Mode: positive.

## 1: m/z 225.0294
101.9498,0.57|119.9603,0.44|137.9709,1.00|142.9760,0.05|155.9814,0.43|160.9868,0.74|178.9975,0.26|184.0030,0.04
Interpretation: Likely inorganic or metal-containing ion. RT = 15.6 min

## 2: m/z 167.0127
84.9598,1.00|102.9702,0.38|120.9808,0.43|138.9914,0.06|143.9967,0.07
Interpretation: Likely inorganic or metal-containing ion. RT = 15.6 min

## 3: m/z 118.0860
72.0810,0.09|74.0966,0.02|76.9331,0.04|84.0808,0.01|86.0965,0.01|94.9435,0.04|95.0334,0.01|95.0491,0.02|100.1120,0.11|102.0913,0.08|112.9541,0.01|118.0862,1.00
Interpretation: The ion is C5H12NO2+. RT = 15.5 min

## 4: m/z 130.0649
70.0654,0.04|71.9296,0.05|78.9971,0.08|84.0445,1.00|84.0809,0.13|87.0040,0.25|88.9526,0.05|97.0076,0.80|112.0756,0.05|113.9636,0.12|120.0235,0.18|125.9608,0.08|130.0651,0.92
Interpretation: Tentative composition C9H8N+. May be an in-source fragment. Some main peaks are unassigned, so the spectrum may be mixed. RT = 15.6 min

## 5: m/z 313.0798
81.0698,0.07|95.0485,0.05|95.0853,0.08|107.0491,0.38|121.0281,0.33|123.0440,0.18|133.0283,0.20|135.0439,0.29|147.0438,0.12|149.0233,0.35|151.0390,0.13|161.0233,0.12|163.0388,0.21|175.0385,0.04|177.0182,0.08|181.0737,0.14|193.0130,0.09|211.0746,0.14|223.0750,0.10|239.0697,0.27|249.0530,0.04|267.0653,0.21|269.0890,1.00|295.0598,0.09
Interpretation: Fragments with one fitting formula: 123.0440 C7H7O2+, 107.0491 C7H7O+, 95.0853 C7H11+, 81.0698 C6H9+. RT = 15.6 min

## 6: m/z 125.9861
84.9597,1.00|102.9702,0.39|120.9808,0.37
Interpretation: Reads as calcium adduct ion (CaC3H4NO2+). RT = 15.5 min

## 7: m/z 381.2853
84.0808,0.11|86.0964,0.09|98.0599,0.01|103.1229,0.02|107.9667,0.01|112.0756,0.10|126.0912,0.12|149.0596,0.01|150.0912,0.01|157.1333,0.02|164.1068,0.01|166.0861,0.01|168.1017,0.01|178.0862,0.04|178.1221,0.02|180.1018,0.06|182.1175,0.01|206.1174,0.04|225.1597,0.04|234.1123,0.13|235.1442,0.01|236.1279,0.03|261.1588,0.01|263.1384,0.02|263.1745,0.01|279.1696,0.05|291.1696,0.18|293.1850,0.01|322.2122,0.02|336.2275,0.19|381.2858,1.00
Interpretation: Formula candidates: C20H37N4O3+, score 0.14. Mass differences fit C2H7N to 336.2275, C3H9N to 322.2122. Fragments with one fitting formula: 103.1229 C5H15N2+, 86.0964 C5H12N+, 84.0808 C5H10N+. RT = 15.5 min

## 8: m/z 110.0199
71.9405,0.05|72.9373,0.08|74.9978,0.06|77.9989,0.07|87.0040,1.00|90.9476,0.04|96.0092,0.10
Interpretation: Reads as magnesium adduct ion (MgC2H4N3O+). RT = 15.5 min

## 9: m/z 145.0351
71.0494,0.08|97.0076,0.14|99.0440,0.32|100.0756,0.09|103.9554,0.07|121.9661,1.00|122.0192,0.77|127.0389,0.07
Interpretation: Fragments with one fitting formula: 99.0440 C5H7O2+. RT = 15.6 min

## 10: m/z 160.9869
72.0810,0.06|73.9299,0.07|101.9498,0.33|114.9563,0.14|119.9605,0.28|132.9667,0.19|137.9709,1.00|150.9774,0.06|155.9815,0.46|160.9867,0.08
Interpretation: Likely inorganic or metal-containing ion. RT = 15.5 min

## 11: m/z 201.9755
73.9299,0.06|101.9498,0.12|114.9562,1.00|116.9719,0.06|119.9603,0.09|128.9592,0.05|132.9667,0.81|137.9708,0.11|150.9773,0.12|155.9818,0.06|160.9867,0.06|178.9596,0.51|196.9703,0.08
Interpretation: Likely inorganic or metal-containing ion. RT = 15.5 min

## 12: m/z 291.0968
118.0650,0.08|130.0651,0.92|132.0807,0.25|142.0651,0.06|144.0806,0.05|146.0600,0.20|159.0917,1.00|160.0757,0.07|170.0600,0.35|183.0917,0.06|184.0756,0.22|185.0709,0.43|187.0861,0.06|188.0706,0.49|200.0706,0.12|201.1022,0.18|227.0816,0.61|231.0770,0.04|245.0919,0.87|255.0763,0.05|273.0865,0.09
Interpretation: [M+H]+ of C14H14N2O5; best candidate, uncertain: Malonyltryptophan, O=C(O)CC(=O)NC(Cc1c[nH]c2ccccc12)C(=O)O. Likely class: Carboxylic acids and derivatives. RT = 15.6 min.
Ranked candidates for C14H14N2O5 [M+H]+: Malonyltryptophan, O=C(O)CC(=O)NC(Cc1c[nH]c2ccccc12)C(=O)O, p=52%; none of these, p=48%
Annotated peaks: 273.0865 C14H13N2O4+ (loss of H2O); 255.0763 C14H11N2O3+ (loss of 2 H2O); 245.0919 C13H13N2O3+ (loss of CH2O2); 231.0770 C12H11N2O3+ (loss of C2H4O2); 227.0816 C13H11N2O2+ (loss of CH2O2 + H2O); 201.1022 C12H13N2O+ (loss of C2H2O4); 200.0706 C12H10NO2+ (loss of C2H5NO3); 188.0706 C11H10NO2+ (loss of C3H5NO3); 187.0861 C11H11N2O+ (loss of C3H4O4); 185.0709 C11H9N2O+ (loss of C3H6O4); 184.0756 C12H10NO+ (loss of C2H5NO4); 183.0917 C12H11N2+ (loss of C2H4O5); 170.0600 C11H8NO+ (loss of C3H7NO4); 160.0757 C10H10NO+ (loss of C4H5NO4); 159.0917 C10H11N2+ (loss of C4H4O5); 146.0600 C9H8NO+ (loss of C5H7NO4); 144.0806 C10H10N+ (loss of C4H5NO5); 142.0651 C10H8N+ (loss of C4H7NO5); 132.0807 C9H10N+ (loss of C5H5NO5); 130.0651 C9H8N+ (loss of C5H7NO5); 118.0650 C8H8N+ (loss of C6H7NO5)

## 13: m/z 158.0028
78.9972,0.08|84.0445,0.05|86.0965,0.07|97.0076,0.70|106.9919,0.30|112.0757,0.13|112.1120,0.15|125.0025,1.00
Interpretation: No confident match or formula. RT = 15.6 min

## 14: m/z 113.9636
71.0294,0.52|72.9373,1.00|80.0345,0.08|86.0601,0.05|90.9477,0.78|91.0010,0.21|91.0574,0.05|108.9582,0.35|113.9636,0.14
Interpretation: Reads as iron adduct ion (FeC2H4NO+). RT = 15.5 min

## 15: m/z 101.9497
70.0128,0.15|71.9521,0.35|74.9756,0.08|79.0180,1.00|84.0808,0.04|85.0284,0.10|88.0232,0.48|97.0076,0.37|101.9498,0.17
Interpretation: Unknown. RT = 15.6 min

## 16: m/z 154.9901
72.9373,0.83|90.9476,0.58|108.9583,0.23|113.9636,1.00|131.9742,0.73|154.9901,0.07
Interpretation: Likely inorganic or metal-containing ion. RT = 15.5 min

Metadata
Source: Solanum lycopersicum
Instrument: Q Exactive
Study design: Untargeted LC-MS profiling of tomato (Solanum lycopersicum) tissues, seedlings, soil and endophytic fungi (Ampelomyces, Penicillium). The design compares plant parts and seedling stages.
Sample metadata: material: Seedling; time: 1 days post planting; method: Scherzo column, positive ESI, Q Exactive; extract: methanol-water (1:1)
Project: Tomato Endophyte Positive Mode
